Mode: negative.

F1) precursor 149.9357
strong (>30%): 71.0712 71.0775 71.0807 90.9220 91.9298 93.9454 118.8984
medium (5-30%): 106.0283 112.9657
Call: Reads as inorganic or metal-containing ion. Observed at 29.6 min. CE 21.5.

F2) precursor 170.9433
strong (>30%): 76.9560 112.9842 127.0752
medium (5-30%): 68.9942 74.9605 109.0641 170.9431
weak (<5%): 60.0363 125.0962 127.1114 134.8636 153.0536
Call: Reads as inorganic or metal-containing ion. The spectrum may be mixed. Observed at 29.6 min. CE 21.5.

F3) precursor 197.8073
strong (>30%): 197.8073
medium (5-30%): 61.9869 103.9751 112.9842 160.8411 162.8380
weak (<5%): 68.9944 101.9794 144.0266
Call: Reads as inorganic or metal-containing ion. Observed at 29.6 min. CE 21.5.

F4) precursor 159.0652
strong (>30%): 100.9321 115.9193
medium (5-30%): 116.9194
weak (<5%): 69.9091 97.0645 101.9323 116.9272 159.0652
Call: Reads as inorganic or metal-containing ion. The spectrum may be mixed. Observed at 29.6 min. CE 21.5.

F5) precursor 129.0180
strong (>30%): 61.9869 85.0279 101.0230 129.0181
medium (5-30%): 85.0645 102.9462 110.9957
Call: Precursor loses CO to 101.0230, CO2 to 85.0279. No confident formula. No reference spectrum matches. Observed at 29.6 min. CE 21.5.

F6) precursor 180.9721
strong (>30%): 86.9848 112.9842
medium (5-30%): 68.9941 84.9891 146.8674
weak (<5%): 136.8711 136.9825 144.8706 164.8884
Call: Reads as inorganic or metal-containing ion. The spectrum may be mixed. Observed at 29.5 min. CE 21.5.

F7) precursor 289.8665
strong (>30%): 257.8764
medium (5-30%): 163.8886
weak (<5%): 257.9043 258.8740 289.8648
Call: Reads as inorganic or metal-containing ion. A better scan would help confirm this. Observed at 29.6 min. CE 21.5.

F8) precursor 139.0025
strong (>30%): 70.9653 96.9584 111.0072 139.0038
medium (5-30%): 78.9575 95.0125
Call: Reads as inorganic or metal-containing ion. Observed at 29.5 min. CE 21.5.

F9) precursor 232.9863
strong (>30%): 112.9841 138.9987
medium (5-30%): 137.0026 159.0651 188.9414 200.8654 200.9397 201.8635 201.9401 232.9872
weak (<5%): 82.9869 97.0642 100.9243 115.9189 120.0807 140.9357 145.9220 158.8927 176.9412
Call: Reads as inorganic or metal-containing ion. The spectrum may be mixed. Observed at 29.5 min. CE 21.5.

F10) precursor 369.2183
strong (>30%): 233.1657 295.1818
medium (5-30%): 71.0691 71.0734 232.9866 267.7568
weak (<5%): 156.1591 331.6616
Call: Candidate ion formulas, none certain: C22H29N2O3- (51% of fragment height). Top candidate: [M-H]- of C22H30N2O3. If C22H29N2O3-: peaks explained: 295.1818 C19H23N2O-, 233.1657 C14H21N2O-. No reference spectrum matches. Observed at 29.5 min. CE 21.5.

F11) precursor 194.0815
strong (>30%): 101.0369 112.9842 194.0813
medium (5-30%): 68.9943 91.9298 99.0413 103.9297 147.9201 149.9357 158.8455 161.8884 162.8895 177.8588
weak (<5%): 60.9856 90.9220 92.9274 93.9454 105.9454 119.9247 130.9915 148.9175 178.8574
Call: Reads as inorganic or metal-containing ion. A better scan would help confirm this. The spectrum may be mixed. Observed at 29.5 min. CE 21.5.

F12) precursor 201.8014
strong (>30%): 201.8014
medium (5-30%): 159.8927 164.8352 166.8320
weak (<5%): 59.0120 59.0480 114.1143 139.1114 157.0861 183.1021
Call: Reads as inorganic or metal-containing ion. The spectrum may be mixed. Observed at 29.6 min. CE 21.5.

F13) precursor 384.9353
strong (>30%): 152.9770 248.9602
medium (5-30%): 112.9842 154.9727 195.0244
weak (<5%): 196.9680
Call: Reads as inorganic or metal-containing ion. Observed at 29.6 min. CE 21.5.

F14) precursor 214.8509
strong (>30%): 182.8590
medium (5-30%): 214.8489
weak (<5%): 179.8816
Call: Reads as inorganic or metal-containing ion. A better scan would help confirm this. The spectrum may be mixed. Observed at 29.5 min. CE 21.5.

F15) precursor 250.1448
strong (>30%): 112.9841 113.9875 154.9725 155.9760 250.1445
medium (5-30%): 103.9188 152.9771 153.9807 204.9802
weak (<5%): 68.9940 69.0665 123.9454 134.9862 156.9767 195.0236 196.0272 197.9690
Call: Reads as inorganic or metal-containing ion. The spectrum may be mixed. Observed at 29.6 min. CE 21.5.

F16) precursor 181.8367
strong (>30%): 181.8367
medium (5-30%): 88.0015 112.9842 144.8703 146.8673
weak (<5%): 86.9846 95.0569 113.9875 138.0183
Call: Reads as inorganic or metal-containing ion. Observed at 29.5 min. CE 21.5.

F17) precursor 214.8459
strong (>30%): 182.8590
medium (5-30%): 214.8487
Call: Reads as inorganic or metal-containing ion. A better scan would help confirm this. The spectrum may be mixed. Observed at 29.6 min. CE 21.5.

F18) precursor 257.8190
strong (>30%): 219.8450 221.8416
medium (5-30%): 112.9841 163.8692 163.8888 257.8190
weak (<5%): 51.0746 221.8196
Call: Reads as inorganic or metal-containing ion. Observed at 29.5 min. CE 21.5.

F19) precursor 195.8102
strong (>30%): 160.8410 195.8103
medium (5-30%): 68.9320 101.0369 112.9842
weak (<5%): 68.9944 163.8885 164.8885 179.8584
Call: Reads as inorganic or metal-containing ion. Observed at 29.6 min. CE 21.5.

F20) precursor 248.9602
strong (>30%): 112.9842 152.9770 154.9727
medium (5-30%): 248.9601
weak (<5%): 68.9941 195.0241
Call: Reads as inorganic or metal-containing ion. Observed at 29.6 min. CE 21.5.

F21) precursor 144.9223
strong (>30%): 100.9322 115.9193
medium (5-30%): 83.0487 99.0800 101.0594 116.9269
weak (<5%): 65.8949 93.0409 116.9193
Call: Reads as inorganic or metal-containing ion. Observed at 29.6 min. CE 21.5.

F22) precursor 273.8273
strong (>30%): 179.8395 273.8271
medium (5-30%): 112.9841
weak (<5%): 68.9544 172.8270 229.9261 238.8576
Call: Reads as inorganic or metal-containing ion. A better scan would help confirm this. Observed at 29.6 min. CE 21.5.

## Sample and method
Sample origin: Solanum lycopersicum
Acquired on: Thermo Q Exactive Plus Orbitrap
Sample metadata: material: roots; treatment: control (no waterlogging); method: C30 reversed phase, negative mode; extract: isopropanol/chloroform/methanol lipid extraction; strain: Moneymaker; chromatography: Reversed phase; Thermo Accucore C30 (150 x 2.1mm,2.6um)
Data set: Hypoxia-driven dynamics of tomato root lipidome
